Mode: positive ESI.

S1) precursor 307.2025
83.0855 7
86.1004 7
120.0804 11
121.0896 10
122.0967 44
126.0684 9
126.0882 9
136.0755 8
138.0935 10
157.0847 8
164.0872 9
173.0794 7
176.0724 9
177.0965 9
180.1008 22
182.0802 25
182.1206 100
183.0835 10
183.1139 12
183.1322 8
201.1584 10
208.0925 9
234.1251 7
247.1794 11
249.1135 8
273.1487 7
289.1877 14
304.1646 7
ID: C17H27N2O3+; most likely C17H26N2O3 as [M+H]+. No structure assigned. A better scan would help confirm this. Confidence 0.73. It comes off at 3.0 min.
Peaks:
- 247.1794: C15H23N2O+ (loss of C2H4O2)
- 201.1584: C10H21N2O2+
- 183.1139: C9H15N2O2+
- 182.0802: C9H12NO3+
- 180.1008: C10H14NO2+
- 157.0847: C8H13O3+
- 136.0755: C8H10NO+
- 122.0967: C8H12N+
- 120.0804: C8H10N+
- 83.0855: C6H11+

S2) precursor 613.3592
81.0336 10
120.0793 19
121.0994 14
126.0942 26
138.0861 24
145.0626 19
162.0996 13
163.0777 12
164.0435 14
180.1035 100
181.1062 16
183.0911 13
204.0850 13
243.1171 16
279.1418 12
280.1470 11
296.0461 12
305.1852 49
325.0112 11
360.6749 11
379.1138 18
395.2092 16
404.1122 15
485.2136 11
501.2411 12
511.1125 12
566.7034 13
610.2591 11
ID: Tentative composition C33H49N4O7+. A better scan would help confirm this. It comes off at 3.1 min.

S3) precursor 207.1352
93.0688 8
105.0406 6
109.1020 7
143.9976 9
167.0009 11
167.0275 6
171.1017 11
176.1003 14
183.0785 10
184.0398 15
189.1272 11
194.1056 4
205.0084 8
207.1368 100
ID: Composition C11H20NaO2+; not identified further. Another ion of the same compound would help confirm this. It comes off at 3.1 min.

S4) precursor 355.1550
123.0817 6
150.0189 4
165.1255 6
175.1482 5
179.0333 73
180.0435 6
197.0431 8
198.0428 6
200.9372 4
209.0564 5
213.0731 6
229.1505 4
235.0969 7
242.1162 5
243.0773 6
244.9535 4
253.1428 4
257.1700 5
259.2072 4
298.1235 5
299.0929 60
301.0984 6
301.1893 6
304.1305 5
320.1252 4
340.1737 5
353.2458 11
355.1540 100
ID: [M+H]+ of C21H22O5; a weak lead is isoxanthohumol, COc1cc(O)c(CC=C(C)C)c2c1C(=O)CC(c1ccc(O)cc1)O2 or something close to it. Class: Flavonoids. Confidence 0.56. It comes off at 3.3 min.
Candidates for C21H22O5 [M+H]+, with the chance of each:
- isoxanthohumol, COc1cc(O)c(CC=C(C)C)c2c1C(=O)CC(c1ccc(O)cc1)O2 (26%)
- Mundulea flavanone B, COc1cc(O)c2c(c1CC=C(C)C)OC(c1ccc(O)cc1)CC2=O (8%)
- CC(C)=CCc1c(O)cc(CO)c2c1OC(c1ccc(O)cc1)CC2=O (7%)
- 6-Methyl-8-prenylnaringenin, CC(C)=CCc1c(O)c(C)c(O)c2c1OC(c1ccc(O)cc1)CC2=O (5%)
- other (54%)
Peaks:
- 355.1540: C21H23O5+ (precursor)
- 299.0929: C17H15O5+ (loss of C4H8)
- 235.0969: C13H15O4+
- 197.0431: C9H9O5+
- 179.0333: C9H7O4+
- 175.1482: C13H19+

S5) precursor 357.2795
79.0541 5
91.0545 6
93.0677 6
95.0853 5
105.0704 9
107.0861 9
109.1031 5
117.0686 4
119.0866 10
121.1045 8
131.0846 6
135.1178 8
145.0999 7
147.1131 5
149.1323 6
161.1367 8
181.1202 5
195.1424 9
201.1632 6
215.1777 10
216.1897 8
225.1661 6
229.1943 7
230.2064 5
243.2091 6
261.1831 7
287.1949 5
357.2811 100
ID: Composition C24H37O2+; not identified further. Possibly formed in the source. It comes off at 3.8 min.

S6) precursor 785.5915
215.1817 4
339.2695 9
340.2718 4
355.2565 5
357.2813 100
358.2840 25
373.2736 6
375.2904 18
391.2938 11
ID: Composition C48H81O8+; not identified further. It comes off at 3.9 min.

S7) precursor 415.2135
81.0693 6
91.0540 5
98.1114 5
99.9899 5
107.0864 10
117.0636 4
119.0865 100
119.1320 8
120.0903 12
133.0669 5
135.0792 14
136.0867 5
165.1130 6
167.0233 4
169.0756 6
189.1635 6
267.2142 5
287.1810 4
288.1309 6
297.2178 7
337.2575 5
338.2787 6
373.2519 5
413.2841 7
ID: Tentative composition C24H31O6+. Confidence 0.55. It comes off at 4.0 min.
Peaks:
- 287.1810: C22H23+
- 189.1635: C14H21+
- 165.1130: C7H17O4+
- 119.0865: C9H11+
- 107.0864: C8H11+
- 91.0540: C7H7+
- 81.0693: C6H9+

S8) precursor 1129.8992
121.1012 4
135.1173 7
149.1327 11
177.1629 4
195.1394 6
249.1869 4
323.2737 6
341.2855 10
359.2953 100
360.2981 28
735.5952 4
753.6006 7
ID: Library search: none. No formula scored well. Fragments with one fitting formula: 149.1327 C11H17+, 135.1173 C10H15+. It comes off at 5.2 min.

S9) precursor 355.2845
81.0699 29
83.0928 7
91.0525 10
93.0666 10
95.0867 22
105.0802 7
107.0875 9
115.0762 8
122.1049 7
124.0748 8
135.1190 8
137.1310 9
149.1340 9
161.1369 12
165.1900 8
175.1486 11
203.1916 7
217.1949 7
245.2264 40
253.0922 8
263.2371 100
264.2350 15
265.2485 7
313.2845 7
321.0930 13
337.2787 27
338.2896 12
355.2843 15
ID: Probably MG 18:2, C21H38O4, as [M+H]+. Confidence 0.88. It comes off at 5.9 min.
Peaks:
- 355.2843: C21H39O4+ (precursor)
- 263.2371: C18H31O+ (loss of C3H8O3)
- 245.2264: C18H29+
- 175.1486: C13H19+
- 115.0762: C6H11O2+
- 81.0699: C6H9+

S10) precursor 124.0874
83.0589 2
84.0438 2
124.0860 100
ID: Tentative composition C6H10N3+. A better scan would help confirm this. It comes off at 8.2 min.
